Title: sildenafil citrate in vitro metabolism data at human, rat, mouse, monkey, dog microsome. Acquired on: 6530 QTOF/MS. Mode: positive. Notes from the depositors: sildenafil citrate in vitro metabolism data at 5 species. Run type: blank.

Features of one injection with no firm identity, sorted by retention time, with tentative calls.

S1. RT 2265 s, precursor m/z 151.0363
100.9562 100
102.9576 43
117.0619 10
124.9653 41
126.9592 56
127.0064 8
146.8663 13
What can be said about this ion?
Likely inorganic or metal-containing ion.

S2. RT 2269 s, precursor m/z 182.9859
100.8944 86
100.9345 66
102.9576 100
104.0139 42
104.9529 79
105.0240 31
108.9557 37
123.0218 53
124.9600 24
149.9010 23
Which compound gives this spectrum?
Likely inorganic or metal-containing ion.

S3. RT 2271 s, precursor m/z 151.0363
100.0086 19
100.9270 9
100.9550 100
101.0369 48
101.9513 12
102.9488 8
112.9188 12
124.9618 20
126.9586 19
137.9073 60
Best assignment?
Likely inorganic or metal-containing ion. This scan alone may not settle the call.

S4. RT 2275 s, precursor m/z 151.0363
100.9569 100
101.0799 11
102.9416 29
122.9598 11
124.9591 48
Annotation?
Likely inorganic or metal-containing ion. This scan alone may not settle the call.

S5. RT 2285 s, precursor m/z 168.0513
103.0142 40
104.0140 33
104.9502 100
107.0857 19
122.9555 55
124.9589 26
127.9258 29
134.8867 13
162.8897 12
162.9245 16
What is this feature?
Not annotated.

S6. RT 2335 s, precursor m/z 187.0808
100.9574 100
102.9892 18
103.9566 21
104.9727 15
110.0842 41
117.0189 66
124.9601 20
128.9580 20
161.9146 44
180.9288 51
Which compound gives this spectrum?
Unknown.

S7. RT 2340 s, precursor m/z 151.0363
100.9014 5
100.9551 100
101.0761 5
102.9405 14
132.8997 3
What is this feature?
Likely inorganic or metal-containing ion. This scan alone may not settle the call.

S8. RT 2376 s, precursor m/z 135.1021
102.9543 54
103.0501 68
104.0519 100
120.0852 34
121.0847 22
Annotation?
Composition C6H15O3+; not identified further. This scan alone may not settle the call. Much of the strong signal is not assigned to this ion.
